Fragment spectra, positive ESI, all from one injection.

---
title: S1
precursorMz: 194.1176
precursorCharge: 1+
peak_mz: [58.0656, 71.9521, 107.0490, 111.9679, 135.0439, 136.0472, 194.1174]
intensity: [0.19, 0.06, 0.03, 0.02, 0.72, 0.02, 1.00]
assignment: ["C3H8N+", null, null, null, "C8H7O2+ (C3H9N lost)", null, "C11H16NO2+ precursor"]
Result: [M]+ of C11H16NO2; a weak lead is (4-carboxyphenyl)methyl-trimethylazanium, C[N+](C)(C)Cc1ccc(C(=O)O)cc1 or something close to it. Estimated probability 0.52. RT = 511 s.
Candidates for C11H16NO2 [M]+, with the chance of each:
- (4-carboxyphenyl)methyl-trimethylazanium, C[N+](C)(C)Cc1ccc(C(=O)O)cc1 (44%)
- (3-carboxyphenyl)methyl-trimethylazanium, C[N+](C)(C)Cc1cccc(C(=O)O)c1 (6%)
- other (50%)

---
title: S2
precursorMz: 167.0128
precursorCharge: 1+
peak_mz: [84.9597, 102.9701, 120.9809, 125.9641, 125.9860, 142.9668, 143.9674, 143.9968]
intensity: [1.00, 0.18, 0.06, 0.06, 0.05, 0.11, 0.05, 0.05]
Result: Reads as inorganic or metal-containing ion. Estimated probability 0.80. RT = 519 s

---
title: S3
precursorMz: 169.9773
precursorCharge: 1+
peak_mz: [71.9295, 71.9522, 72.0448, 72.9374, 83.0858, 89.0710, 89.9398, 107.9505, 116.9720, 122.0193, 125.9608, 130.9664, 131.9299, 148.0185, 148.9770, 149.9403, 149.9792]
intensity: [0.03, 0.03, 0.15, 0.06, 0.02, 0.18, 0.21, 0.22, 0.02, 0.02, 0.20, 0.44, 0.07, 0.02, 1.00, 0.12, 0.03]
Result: Reads as inorganic or metal-containing ion. Estimated probability 0.80. RT = 520 s

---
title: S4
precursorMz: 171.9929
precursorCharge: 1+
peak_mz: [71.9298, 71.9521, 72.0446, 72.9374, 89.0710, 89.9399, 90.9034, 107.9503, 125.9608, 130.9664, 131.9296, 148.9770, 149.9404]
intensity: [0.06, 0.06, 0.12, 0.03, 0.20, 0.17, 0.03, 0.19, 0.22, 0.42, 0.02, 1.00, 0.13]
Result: Reads as inorganic or metal-containing ion. Estimated probability 0.80. RT = 530 s

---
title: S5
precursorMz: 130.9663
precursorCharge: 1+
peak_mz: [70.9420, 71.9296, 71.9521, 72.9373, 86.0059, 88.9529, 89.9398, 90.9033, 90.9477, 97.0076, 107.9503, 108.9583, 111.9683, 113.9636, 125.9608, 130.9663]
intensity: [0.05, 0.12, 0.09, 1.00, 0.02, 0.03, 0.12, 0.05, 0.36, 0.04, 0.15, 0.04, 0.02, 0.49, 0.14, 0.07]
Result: Reads as inorganic or metal-containing ion. Estimated probability 0.80. RT = 534 s

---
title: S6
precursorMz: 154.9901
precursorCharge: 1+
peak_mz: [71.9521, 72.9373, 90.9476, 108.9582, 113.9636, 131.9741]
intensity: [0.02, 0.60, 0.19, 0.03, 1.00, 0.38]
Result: Reads as inorganic or metal-containing ion. Estimated probability 0.80. RT = 536 s

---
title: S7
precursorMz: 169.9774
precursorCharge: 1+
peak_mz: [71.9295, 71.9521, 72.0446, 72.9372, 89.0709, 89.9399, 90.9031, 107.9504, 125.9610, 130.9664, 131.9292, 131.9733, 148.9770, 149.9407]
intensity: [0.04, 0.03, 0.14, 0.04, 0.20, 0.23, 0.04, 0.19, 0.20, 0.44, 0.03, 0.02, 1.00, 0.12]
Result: Reads as inorganic or metal-containing ion. Estimated probability 0.80. RT = 541 s

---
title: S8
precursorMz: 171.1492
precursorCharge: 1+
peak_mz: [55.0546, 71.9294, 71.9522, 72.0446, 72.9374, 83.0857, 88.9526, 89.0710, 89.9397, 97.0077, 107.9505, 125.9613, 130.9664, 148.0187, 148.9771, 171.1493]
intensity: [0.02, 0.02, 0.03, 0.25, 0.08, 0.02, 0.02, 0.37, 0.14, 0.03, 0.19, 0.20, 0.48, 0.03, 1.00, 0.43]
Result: Tentative composition C9H19N2O+. Some main peaks are unassigned, so the spectrum may be mixed. RT = 544 s

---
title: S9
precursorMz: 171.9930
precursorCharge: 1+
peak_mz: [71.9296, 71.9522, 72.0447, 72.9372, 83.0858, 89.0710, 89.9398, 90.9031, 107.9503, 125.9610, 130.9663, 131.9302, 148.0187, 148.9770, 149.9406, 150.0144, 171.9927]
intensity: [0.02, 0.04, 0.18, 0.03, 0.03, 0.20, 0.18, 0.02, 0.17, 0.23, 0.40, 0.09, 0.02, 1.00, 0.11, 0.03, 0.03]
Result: Reads as inorganic or metal-containing ion. Estimated probability 0.80. RT = 551 s

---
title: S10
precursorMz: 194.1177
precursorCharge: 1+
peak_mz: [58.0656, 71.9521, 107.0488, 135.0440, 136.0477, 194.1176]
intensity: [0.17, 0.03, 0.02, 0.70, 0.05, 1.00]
assignment: ["C3H8N+", null, null, "C8H7O2+ (C3H9N lost)", null, "C11H16NO2+ precursor"]
Result: [M]+ of C11H16NO2; a weak lead is (4-carboxyphenyl)methyl-trimethylazanium, C[N+](C)(C)Cc1ccc(C(=O)O)cc1 or something close to it. Estimated probability 0.52. RT = 552 s.
Candidates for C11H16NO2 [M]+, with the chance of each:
- (4-carboxyphenyl)methyl-trimethylazanium, C[N+](C)(C)Cc1ccc(C(=O)O)cc1 (44%)
- (3-carboxyphenyl)methyl-trimethylazanium, C[N+](C)(C)Cc1cccc(C(=O)O)c1 (6%)
- other (50%)

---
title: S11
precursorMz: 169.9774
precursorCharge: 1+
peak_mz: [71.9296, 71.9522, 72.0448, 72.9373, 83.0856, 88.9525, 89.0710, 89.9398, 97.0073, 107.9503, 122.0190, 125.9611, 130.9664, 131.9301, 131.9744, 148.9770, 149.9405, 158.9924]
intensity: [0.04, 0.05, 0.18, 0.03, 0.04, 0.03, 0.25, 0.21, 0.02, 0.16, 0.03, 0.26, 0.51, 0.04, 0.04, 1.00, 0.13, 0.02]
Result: Reads as inorganic or metal-containing ion. Estimated probability 0.80. RT = 562 s

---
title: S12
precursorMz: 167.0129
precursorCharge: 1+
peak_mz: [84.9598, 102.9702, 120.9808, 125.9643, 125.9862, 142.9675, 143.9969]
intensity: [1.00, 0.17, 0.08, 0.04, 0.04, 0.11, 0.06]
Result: Reads as inorganic or metal-containing ion. Estimated probability 0.80. RT = 565 s

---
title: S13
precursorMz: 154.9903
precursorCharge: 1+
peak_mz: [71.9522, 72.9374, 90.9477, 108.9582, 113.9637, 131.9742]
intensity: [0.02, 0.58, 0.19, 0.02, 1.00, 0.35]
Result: Reads as inorganic or metal-containing ion. Estimated probability 0.80. RT = 569 s

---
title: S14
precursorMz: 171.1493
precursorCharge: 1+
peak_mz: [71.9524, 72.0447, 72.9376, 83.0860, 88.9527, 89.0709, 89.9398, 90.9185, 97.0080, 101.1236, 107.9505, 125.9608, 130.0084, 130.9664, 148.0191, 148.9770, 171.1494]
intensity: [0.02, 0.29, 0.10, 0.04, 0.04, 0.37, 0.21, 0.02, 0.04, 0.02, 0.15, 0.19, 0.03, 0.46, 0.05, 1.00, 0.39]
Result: Tentative composition C9H19N2O+. Some main peaks are unassigned, so the spectrum may be mixed. RT = 569 s

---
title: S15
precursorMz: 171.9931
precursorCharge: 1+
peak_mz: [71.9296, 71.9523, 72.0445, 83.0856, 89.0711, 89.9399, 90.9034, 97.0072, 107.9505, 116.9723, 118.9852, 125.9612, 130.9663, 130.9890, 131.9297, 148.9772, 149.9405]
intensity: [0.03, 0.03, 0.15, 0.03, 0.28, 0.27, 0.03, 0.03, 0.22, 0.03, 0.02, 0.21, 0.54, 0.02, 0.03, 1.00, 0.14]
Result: Reads as inorganic or metal-containing ion. Estimated probability 0.80. RT = 573 s

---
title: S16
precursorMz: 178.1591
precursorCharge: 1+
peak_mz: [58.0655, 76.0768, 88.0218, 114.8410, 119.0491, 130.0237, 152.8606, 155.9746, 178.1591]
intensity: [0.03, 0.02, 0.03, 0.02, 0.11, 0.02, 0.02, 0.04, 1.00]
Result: Tentative composition C12H20N+. RT = 576 s

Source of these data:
Instrument: Q Exactive
This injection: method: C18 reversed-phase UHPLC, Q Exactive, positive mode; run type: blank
Study: SEED - Rat Cecum
MassIVE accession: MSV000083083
